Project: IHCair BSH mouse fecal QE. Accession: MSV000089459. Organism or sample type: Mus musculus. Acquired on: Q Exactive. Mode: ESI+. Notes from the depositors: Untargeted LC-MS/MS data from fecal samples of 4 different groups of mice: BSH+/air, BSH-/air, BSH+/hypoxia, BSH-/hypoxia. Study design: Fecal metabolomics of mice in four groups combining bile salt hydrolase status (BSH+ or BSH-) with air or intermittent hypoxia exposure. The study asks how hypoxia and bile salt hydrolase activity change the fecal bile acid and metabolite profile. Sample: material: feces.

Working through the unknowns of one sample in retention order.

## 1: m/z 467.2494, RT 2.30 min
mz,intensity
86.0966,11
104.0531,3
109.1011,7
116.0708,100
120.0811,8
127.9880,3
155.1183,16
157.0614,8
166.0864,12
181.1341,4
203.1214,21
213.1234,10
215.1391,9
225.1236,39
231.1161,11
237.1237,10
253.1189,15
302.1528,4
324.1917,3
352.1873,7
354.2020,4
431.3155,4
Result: Ion formula probably C22H35N4O7+. This scan alone may not settle the call.
Peaks: m/z 86.0966 C5H12N+; m/z 109.1011 C8H13+; m/z 116.0708 C5H10NO2+; m/z 120.0811 C8H10N+; m/z 155.1183 C8H15N2O+; m/z 157.0614 C6H9N2O3+; m/z 166.0864 C9H12NO2+; m/z 213.1234 C10H17N2O3+; m/z 215.1391 C10H19N2O3+; m/z 225.1236 C11H17N2O3+; m/z 231.1161 C18H15+; m/z 237.1237 C12H17N2O3+; m/z 253.1189 C12H17N2O4+; m/z 352.1873 C17H26N3O5+ loss of C5H9NO2

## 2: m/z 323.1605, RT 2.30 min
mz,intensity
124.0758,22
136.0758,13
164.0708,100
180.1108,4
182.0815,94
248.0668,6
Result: Ion formula probably C16H23N2O5+.
Peaks: m/z 124.0758 C7H10NO+ loss of C9H13NO4; m/z 136.0758 C8H10NO+ loss of C8H13NO4; m/z 164.0708 C9H10NO2+ loss of C7H13NO3; m/z 182.0815 C9H12NO3+ loss of C7H11NO2

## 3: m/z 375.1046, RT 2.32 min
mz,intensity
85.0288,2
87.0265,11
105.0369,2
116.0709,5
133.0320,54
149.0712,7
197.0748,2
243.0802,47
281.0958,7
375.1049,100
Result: Ranked ion formulas (unconfirmed): C15H23N2O5S2+ (score 0.75, explains 95%). The first would be C15H22N2O5S2 as [M+H]+. Assuming C15H23N2O5S2+: fragments: 281.0958 C13H17N2O3S+, 243.0802 C10H15N2O3S+, 149.0712 C8H9N2O+, 133.0320 C5H9O2S+, 116.0709 C5H10NO2+, 87.0265 C4H7S+. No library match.

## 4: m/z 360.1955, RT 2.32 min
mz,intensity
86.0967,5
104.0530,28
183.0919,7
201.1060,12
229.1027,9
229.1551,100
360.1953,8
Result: [M+H]+ of C16H29N3O4S; a weak lead is Met-Pro-Ile, CCC(C)C(NC(=O)C1CCCN1C(=O)C(N)CCSC)C(=O)O or something close to it.
Chance of each structure for C16H29N3O4S [M+H]+: 0.22 Met-Pro-Ile, CCC(C)C(NC(=O)C1CCCN1C(=O)C(N)CCSC)C(=O)O; 0.17 Met-Pro-Leu, CSCCC(N)C(=O)N1CCCC1C(=O)NC(CC(C)C)C(=O)O; 0.61 none of these
Peaks: m/z 86.0967 C5H12N+; m/z 104.0530 C4H10NS+; m/z 183.0919 C12H11N2+ loss of C4H19NO4S; m/z 201.1060 C9H17N2OS+ loss of C7H13NO3; m/z 229.1551 C11H21N2O3+ loss of C5H9NOS; m/z 360.1953 C16H30N3O4S+ precursor

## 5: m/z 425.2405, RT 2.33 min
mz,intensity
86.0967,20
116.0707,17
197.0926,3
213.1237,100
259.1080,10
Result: Ion formula probably C20H33N4O6+. Class: Polypeptides.
Peaks: m/z 86.0967 C5H12N+; m/z 116.0707 C5H10NO2+; m/z 213.1237 C10H17N2O3+

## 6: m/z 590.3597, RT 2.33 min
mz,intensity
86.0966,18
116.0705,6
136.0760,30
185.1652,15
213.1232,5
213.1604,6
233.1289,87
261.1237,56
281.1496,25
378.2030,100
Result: Low-mass fragments fit 136.0760 C8H10NO+, 116.0705 C5H10NO2+, 86.0966 C5H12N+. Often a marker: 136.0760 (tyrosine immonium), 86.0966 (leucine or isoleucine immonium); isomers are possible. Ranked ion formulas (unconfirmed): C35H48N3O5+ (score 0.33, explains 95%). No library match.

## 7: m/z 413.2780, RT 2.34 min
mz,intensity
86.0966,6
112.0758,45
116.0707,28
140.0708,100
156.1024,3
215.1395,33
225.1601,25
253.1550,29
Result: Low-mass fragments fit 140.0708 C7H10NO2+, 116.0707 C5H10NO2+, 112.0758 C6H10NO+, 86.0966 C5H12N+. No confident formula. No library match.

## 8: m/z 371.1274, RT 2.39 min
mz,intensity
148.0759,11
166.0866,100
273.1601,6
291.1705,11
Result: Mass differences fit SO3 to 291.1705. Ranked ion formulas (unconfirmed): C16H23N2O6S+ (score 0.79, explains 97%). The first would be C16H22N2O6S as [M+H]+. Assuming C16H23N2O6S+: fragment formulas: 291.1705 C16H23N2O3+, 273.1601 C16H21N2O2+, 166.0866 C9H12NO2+, 148.0759 C9H10NO+. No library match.

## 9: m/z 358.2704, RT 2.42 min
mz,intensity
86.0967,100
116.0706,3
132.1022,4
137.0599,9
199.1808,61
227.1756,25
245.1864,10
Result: Likely formula C18H35N3O4 ([M+H]+, ion C18H36N3O4+).
Chance of each structure for C18H35N3O4 [M+H]+: 0.15 Leu-leu-leu, CC(C)CC(N)C(=O)NC(CC(C)C)C(=O)NC(CC(C)C)C(=O)O; 0.04 Ile-Ile-Ile, CCC(C)C(N)C(=O)NC(C(=O)NC(C(=O)O)C(C)CC)C(C)CC; 0.81 none of these
Peaks: m/z 86.0967 C5H12N+; m/z 132.1022 C6H14NO2+; m/z 137.0599 C8H9O2+; m/z 199.1808 C11H23N2O+ loss of C7H13NO3; m/z 227.1756 C12H23N2O2+ loss of C6H13NO2; m/z 245.1864 C12H25N2O3+ loss of C6H11NO

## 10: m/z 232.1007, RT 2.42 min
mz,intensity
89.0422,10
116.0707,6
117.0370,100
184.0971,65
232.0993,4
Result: [M+H]+ of C10H17NO3S, probably 1-(4-methylsulfanylbutanoyl)pyrrolidine-2-carboxylic acid, CSCCCC(=O)N1CCCC1C(=O)O. Class: Carboxylic acids and derivatives.
Chance of each structure for C10H17NO3S [M+H]+: 0.79 1-(4-methylsulfanylbutanoyl)pyrrolidine-2-carboxylic acid, CSCCCC(=O)N1CCCC1C(=O)O; 0.21 none of these
Peaks: m/z 89.0422 C4H9S+ loss of C6H9NO3; m/z 116.0707 C5H10NO2+ loss of C5H8OS; m/z 117.0370 C5H9OS+ loss of C5H9NO2; m/z 184.0971 C9H14NO3+ loss of CH4S; m/z 232.0993 C10H18NO3S+ precursor

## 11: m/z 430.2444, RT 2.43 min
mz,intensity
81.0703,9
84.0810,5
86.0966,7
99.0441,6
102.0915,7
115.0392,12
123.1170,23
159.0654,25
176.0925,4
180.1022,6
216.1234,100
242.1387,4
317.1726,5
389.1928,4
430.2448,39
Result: [M+H]+ of C21H35NO8, probably COC(=O)CCC(=O)OCCN1C(C)(C)CC(OC(=O)CCC(=O)OC)CC1(C)C. Class: Carboxylic acids and derivatives.
Chance of each structure for C21H35NO8 [M+H]+: 0.76 COC(=O)CCC(=O)OCCN1C(C)(C)CC(OC(=O)CCC(=O)OC)CC1(C)C; 0.24 none of these
Peaks: m/z 81.0703 C6H9+; m/z 84.0810 C5H10N+ tetrahydropyridinium (piperidine type); m/z 86.0966 C5H12N+; m/z 99.0441 C5H7O2+; m/z 102.0915 C5H12NO+; m/z 115.0392 C5H7O3+; m/z 123.1170 C9H15+; m/z 159.0654 C7H11O4+; m/z 176.0925 C7H14NO4+; m/z 180.1022 C10H14NO2+; m/z 216.1234 C10H18NO4+; m/z 242.1387 C12H20NO4+ loss of C9H16O4; m/z 430.2448 C21H36NO8+ precursor

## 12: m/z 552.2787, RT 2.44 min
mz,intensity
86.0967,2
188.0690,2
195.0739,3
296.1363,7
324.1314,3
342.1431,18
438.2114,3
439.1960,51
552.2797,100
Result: [M+Na]+ of C27H39N5O6; a weak lead is CC(C)CC(NC(=O)C1CCCN1C(=O)C(Cc1ccccc1)NC(=O)C1CCCN1C(=O)CN)C(=O)O or something close to it. Class: Polypeptides.
Chance of each structure for C27H39N5O6 [M+Na]+: 0.30 CCC(C)C(NC(=O)C1CCCN1C(=O)C(Cc1ccccc1)NC(=O)C1CCCN1C(=O)CN)C(=O)O; 0.19 CC(C)CC(NC(=O)C1CCCN1C(=O)C(Cc1ccccc1)NC(=O)C1CCCN1C(=O)CN)C(=O)O; 0.51 none of these
Peaks: m/z 86.0967 C5H12N+; m/z 195.0739 C7H12N2NaO3+; m/z 342.1431 C16H21N3NaO4+; m/z 438.2114 C21H29N5NaO4+ loss of C6H10O2; m/z 439.1960 C21H28N4NaO5+ loss of C6H11NO; m/z 552.2797 C27H39N5NaO6+ precursor

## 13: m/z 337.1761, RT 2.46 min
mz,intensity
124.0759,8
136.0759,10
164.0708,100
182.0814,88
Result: Ion formula probably C17H25N2O5+. Another ion of the same compound would help confirm this.
Peaks: m/z 124.0759 C7H10NO+; m/z 136.0759 C8H10NO+; m/z 164.0708 C9H10NO2+ loss of C8H15NO3; m/z 182.0814 C9H12NO3+ loss of C8H13NO2

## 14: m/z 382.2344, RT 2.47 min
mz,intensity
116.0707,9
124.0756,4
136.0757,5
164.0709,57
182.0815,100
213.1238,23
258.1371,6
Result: Ion formula probably C19H32N3O5+. Another ion of the same compound would help confirm this.
Peaks: m/z 116.0707 C5H10NO2+; m/z 136.0757 C8H10NO+; m/z 164.0709 C9H10NO2+; m/z 182.0815 C9H12NO3+; m/z 213.1238 C10H17N2O3+ loss of C9H15NO2

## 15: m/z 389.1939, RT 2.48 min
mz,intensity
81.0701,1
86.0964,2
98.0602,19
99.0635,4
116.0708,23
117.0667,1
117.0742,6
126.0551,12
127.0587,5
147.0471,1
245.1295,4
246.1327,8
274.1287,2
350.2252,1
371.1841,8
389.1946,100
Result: Ion formula C20H30NaO6+; adduct and structure open. Another ion of the same compound would help confirm this.

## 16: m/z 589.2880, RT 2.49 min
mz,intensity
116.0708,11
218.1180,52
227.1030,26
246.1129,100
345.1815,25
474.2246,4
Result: Ion formula probably C29H41N4O9+.
Peaks: m/z 116.0708 C5H10NO2+; m/z 218.1180 C13H16NO2+; m/z 227.1030 C10H15N2O4+; m/z 246.1129 C14H16NO3+; m/z 345.1815 C19H25N2O4+

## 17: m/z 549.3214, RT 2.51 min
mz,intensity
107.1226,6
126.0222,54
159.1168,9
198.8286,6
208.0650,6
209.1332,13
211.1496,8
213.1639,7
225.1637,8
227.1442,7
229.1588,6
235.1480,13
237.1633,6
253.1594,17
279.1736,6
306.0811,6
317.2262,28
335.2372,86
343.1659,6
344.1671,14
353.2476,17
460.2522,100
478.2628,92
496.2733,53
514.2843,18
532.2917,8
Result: Likely formula C26H45NO8S ([M+NH4]+, ion C26H49N2O8S+). Class: Steroids and steroid derivatives. This scan alone may not settle the call.
Peaks: m/z 126.0222 C2H8NO3S+; m/z 159.1168 C12H15+; m/z 208.0650 C7H14NO4S+; m/z 209.1332 C16H17+; m/z 213.1639 C16H21+; m/z 225.1637 C17H21+; m/z 227.1442 C16H19O+; m/z 229.1588 C16H21O+; m/z 317.2262 C16H33N2O2S+; m/z 344.1671 C17H28O5S+•; m/z 460.2522 C26H38NO4S+ loss of H11NO4; m/z 478.2628 C26H40NO5S+ loss of H9NO3; m/z 496.2733 C26H42NO6S+ loss of 2 H2O + NH3; m/z 514.2843 C26H44NO7S+ loss of H2O + NH3

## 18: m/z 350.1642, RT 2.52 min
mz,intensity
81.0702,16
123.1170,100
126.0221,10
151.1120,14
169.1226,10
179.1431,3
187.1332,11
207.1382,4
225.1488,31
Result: Ranked ion formulas (unconfirmed): C15H28NO6S+ (score 0.80, explains 97%). The first would be C15H27NO6S as [M+H]+. Assuming C15H28NO6S+: fragments: 225.1488 C13H21O3+, 187.1332 C10H19O3+, 169.1226 C10H17O2+, 151.1120 C10H15O+, 126.0221 C2H8NO3S+, 123.1170 C9H15+, 81.0702 C6H9+. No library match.

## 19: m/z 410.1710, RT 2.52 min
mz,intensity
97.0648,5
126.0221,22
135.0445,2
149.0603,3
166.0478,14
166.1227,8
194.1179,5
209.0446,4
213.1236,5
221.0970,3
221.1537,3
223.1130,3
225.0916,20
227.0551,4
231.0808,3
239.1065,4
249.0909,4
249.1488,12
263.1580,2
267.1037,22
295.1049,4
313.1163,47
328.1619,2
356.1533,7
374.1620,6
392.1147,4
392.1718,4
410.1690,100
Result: Ion formula probably C20H25N3NaO5+. Another ion of the same compound would help confirm this.
Peaks: m/z 97.0648 C6H9O+; m/z 135.0445 C8H7O2+; m/z 149.0603 C9H9O2+; m/z 166.0478 C6H9NNaO3+; m/z 166.1227 C10H16NO+; m/z 194.1179 C11H16NO2+; m/z 209.0446 C10H9O5+; m/z 213.1236 C10H17N2O3+ loss of C10H8NNaO2; m/z 221.0970 C16H13O+ loss of C4H12N3NaO4; m/z 221.1537 C14H21O2+ loss of C6H4N3NaO3; m/z 223.1130 C16H15O+ loss of C4H10N3NaO4; m/z 225.0916 C15H13O2+ loss of C5H12N3NaO3; m/z 231.0808 C17H11O+ loss of C3H14N3NaO4; m/z 239.1065 C16H15O2+ loss of C4H10N3NaO3; m/z 249.0909 C17H13O2+ loss of C3H12N3NaO3; m/z 249.1488 C15H21O3+ loss of C5H4N3NaO2; m/z 295.1049 C15H16N2NaO3+ loss of C5H9NO2; m/z 313.1163 C15H18N2NaO4+ loss of C5H7NO; m/z 410.1690 C20H25N3NaO5+ precursor
